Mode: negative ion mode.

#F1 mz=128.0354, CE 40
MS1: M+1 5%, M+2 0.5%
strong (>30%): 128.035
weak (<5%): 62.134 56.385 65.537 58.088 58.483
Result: Ion formula C5H6NO3-; adduct and structure open. A better scan would help confirm this. RT 22.9 min.

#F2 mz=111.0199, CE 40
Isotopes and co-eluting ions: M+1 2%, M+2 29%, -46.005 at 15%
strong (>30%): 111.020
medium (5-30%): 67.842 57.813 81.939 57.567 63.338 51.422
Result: Ion formula C4H3N2O2-; adduct and structure open. A better scan would help confirm this. RT 22.8 min.

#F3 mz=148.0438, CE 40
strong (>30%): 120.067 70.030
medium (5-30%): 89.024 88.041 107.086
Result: Ion formula C5H10NO2S-; adduct and structure open. Some main peaks are unassigned, so the spectrum may be mixed. The spectrum may be mixed. RT 23.0 min.

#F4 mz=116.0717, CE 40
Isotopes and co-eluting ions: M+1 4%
strong (>30%): 116.072 [C5H10NO2- precursor]
weak (<5%): 73.029 [C3H5O2-] 104.031
Result: Ion formula C5H10NO2-; adduct and structure open. A better scan would help confirm this. RT 22.8 min.

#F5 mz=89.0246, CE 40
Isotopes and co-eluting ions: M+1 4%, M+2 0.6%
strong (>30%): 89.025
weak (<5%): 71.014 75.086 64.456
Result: Ion formula probably C3H5O3-. A better scan would help confirm this. RT 22.8 min.

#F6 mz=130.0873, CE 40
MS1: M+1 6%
strong (>30%): 130.087 [C6H12NO2- precursor]
medium (5-30%): 85.066 [C5H9O-]
weak (<5%): 62.621 59.546 64.298 50.720 55.262 58.880
Result: Ion formula C6H12NO2-; adduct and structure open. A better scan would help confirm this. RT 23.0 min.

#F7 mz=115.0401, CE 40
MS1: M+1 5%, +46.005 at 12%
strong (>30%): 115.040 [C5H7O3- precursor] 71.050 [C4H7O-] 59.014 [C2H3O2-] 73.041
medium (5-30%): 109.114 62.053
Result: C5H7O3-; most likely C5H8O3 as [M-H]-. No structure assigned. RT 23.0 min.
Structure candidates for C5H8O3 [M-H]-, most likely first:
  5-oxopentanoate, O=CCCCC(=O)O: 0.30
  4-hydroxypent-2-enoic acid, CC(O)C=CC(=O)O: 0.13
  3-hydroxypent-2-enoic acid, CCC(O)=CC(=O)O: 0.06
  alpha-Ketoisovaleric acid, CC(C)C(=O)C(=O)O: 0.05
  none of these: 0.46

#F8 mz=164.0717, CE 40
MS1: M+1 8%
strong (>30%): 147.045 [C9H7O2-] 164.072 [C9H10NO2- precursor] 72.009 [C2H2NO2-]
medium (5-30%): 103.055 [C8H7-] 91.055 [C7H7- from *Cc1ccccc1]
weak (<5%): 78.885 102.046
Result: Likely Phenylalanine, NC(Cc1ccccc1)C(=O)O (C9H11NO2, [M-H]-). Class: Carboxylic acids and derivatives. RT 22.8 min.
Structure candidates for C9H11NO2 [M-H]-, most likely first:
  Phenylalanine, NC(Cc1ccccc1)C(=O)O: 0.74
  none of these: 0.26

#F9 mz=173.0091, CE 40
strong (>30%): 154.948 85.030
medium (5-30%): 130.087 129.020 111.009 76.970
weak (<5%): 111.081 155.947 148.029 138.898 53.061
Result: [M-H]- of C6H6O6; best candidate, uncertain: Aconitic acid, O=C(O)C=C(CC(=O)O)C(=O)O. Some main peaks are unassigned, so the spectrum may be mixed. The spectrum may be mixed. RT 22.9 min.

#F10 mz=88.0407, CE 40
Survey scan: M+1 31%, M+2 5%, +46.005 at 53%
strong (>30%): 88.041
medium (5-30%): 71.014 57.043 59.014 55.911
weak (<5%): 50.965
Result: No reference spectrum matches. Formula: undetermined. Mass differences fit NH3 to 71.014. By mass alone: 71.014 C3H3O2-, 59.014 C2H3O2-. RT 23.0 min.

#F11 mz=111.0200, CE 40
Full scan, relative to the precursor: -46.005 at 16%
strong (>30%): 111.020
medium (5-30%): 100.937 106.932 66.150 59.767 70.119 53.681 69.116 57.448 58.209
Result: Ion formula C4H3N2O2-; adduct and structure open. A better scan would help confirm this. RT 23.0 min.

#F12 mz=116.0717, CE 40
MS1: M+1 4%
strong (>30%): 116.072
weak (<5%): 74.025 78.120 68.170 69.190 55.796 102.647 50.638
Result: Ion formula C5H10NO2-; adduct and structure open. A better scan would help confirm this. RT 23.0 min.

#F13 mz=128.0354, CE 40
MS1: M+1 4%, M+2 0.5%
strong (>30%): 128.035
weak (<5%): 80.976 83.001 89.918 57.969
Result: Ion formula probably C5H6NO3-. RT 23.1 min.

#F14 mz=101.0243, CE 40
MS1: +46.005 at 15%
strong (>30%): 101.024 [C4H5O3- precursor] 73.030 [C3H5O2-] 59.014 [C2H3O2-] 57.034 [C3H5O-]
medium (5-30%): 76.040 87.942 82.965 55.035
Result: [M-H]- of C4H6O3; best candidate, uncertain: 2-Oxobutyric acid, CCC(=O)C(=O)O. RT 23.0 min.
Structure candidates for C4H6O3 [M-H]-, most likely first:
  2-Oxobutyric acid, CCC(=O)C(=O)O: 0.61
  none of these: 0.39

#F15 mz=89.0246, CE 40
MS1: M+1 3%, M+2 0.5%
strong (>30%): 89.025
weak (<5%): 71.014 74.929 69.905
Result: Ion formula probably C3H5O3-. RT 23.0 min.

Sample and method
Source: Mus musculus
MS platform: Thermo Q Exactive Orbitrap
Run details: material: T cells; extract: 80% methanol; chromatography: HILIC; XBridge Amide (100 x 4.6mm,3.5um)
